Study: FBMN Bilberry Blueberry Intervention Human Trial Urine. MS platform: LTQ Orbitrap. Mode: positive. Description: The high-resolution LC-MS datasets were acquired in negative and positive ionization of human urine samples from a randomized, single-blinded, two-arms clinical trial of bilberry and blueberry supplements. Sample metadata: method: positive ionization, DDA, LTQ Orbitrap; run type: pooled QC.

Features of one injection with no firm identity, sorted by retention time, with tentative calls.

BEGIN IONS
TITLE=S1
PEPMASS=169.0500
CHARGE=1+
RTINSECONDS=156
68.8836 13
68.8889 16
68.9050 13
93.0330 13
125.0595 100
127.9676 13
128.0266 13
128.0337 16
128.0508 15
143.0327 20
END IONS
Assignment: Mass differences fit CO2 to 125.0595. No formula scored well. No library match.

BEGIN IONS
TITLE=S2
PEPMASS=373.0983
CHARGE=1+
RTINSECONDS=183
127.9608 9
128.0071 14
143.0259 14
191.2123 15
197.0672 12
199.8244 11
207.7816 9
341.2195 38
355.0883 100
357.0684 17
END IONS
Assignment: Mass differences fit H2O to 355.0883, C6H8O6 to 197.0672. No formula scored well. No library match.

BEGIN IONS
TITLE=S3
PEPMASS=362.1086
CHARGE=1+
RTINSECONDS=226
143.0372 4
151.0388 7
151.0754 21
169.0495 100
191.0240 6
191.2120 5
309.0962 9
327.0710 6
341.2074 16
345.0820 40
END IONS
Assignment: Mass differences fit NH3 to 345.0820. Tentative composition C14H20NO10+. This scan alone may not settle the call.

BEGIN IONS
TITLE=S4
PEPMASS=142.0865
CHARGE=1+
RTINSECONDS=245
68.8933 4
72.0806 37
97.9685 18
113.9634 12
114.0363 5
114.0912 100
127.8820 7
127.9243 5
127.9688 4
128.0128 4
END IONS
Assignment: Mass differences fit CO to 114.0912. Assigned ions: 114.0912 C6H12NO+, 72.0806 C4H10N+. Tentative composition C7H12NO2+.

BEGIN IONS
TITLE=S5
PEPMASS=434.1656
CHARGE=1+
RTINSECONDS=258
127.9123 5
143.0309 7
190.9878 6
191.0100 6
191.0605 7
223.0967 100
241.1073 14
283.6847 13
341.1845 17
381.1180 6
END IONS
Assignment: Fragment formulas: 381.1180 C18H21O9+, 241.1073 C12H17O5+, 223.0967 C12H15O4+. Ion C18H28NO11+, likely [M+NH4]+ of C18H24O11; structure open.

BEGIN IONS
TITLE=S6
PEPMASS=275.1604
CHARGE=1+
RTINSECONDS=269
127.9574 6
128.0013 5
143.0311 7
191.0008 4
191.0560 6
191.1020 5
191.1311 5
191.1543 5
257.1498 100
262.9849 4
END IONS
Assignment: Mass differences fit H2O to 257.1498. Tentative formulas, best first: C12H23N2O5+ 0.65. Top candidate: [M+H]+ of C12H22N2O5. Under C12H23N2O5+: main product ions: 257.1498 C12H21N2O4+, 191.1020 C7H15N2O4+. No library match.

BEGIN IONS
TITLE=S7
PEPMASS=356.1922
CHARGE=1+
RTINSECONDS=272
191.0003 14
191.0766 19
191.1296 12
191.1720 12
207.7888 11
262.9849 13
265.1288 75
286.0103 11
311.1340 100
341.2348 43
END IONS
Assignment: Mass differences fit C2H7N to 311.1340, C3H9NO2 to 265.1288. No formula scored well. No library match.

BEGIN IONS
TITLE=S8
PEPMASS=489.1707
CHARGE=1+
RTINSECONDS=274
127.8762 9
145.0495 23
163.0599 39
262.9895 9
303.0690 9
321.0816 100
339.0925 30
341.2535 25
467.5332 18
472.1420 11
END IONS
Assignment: No formula scored well. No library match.
